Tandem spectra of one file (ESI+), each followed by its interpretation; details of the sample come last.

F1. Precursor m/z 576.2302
strong (>30%): 353.247 335.238 126.026
medium (5-30%): 496.275 [C26H42NO6S+ (loss of SO3)] 478.263 [C26H40NO5S+ (loss of H2O4S)] 460.258 [C23H42NO4S2+] 354.242 336.242 239.178 [C18H23+] 175.115 [C9H19OS+]
Result: Ion formula C26H42NO9S2+; adduct and structure open. Class: Steroids and steroid derivatives. (p = 0.93). Retention 221 s.

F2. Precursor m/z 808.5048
strong (>30%): 184.075 [C12H10NO+]
medium (5-30%): 808.515 [C44H75NO10P+ precursor] 526.256 [C26H41NO8P+] 185.083 146.984 [C4H4O4P+]
weak (<5%): 527.248 526.201 446.716 184.025 107.971
Result: A weak lead: PC 36:7;O2, C44H74NO10P, [M+H]+. A better scan would help confirm this. (p = 0.54). Retention 518 s.

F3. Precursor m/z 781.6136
strong (>30%): 184.077 [C12H10NO+]
medium (5-30%): 722.540 [C40H78NNaO6P+ (loss of C3H9N)] 666.483 [C36H70NNaO6P+] 599.518 598.530 597.435 [C31H63N2NaO5P+] 542.468 185.082 146.982 [C2H5NaO4P+] 135.006
Result: Ion formula C43H87N2NaO6P+; adduct and structure open. A better scan would help confirm this. (p = 0.93). Retention 468 s.

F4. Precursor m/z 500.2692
strong (>30%): 464.251 448.248 339.228 323.233 321.222 281.222 279.208 213.130 [C12H21OS+] 171.119 [C10H19S+] 126.026
Result: Tentative composition C25H42NO7S+. (p = 0.54). Retention 232 s.

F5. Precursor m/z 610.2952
strong (>30%): 557.266 556.267
medium (5-30%): 594.284 592.292 [C29H47NNaO8S+ (loss of H2O)] 592.244 574.261 558.271 542.292 403.259 381.310 [C25H42NaO+]
Result: Tentative composition C29H49NNaO9S+. This ion alone may not settle the call. (p = 0.68). Retention 277 s.

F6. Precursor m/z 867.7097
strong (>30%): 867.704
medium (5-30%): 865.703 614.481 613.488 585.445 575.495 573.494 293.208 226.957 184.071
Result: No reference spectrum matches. Formula: undetermined. Retention 523 s.

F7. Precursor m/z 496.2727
strong (>30%): 462.268 337.251 [C24H33O+] 335.236 [C24H31O+] 227.146 [C13H23OS+] 208.065 [C7H14NO4S+] 197.082 183.119 [C11H19S+] 126.026
medium (5-30%): 211.150 199.152 [C12H23S+]
Result: Ion C26H42NO6S+, likely [M+H-H2O]+ of C26H43NO7S; structure open. (p = 0.73). Retention 173 s.
Ranked candidates: CC(CCC(=O)NCCS(=O)(=O)O)C1CCC2C3=CCC4CC(O)CCC4(C)C3=CC(O)C21C as [M+H]+ (in silico) 10%; CC(CCC(=O)NCCS(=O)(=O)O)C1CCC2C3C(O)CC4CC(=O)CCC4(C)C3CC(O)C12C as [M+H-H2O]+ 9%; other 81%

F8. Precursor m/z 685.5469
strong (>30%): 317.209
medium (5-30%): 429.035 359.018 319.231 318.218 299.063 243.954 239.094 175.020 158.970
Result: Ion C45H74NaO3+, likely [M+Na]+ of C45H74O3; structure open. A better scan would help confirm this. (p = 0.76). Retention 623 s.

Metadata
Source given for the study: animalia
Acquired on: maXis
Preparation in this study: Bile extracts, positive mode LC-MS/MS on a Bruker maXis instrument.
Method: positive mode LC-MS/MS, maXis
Material: bile
Data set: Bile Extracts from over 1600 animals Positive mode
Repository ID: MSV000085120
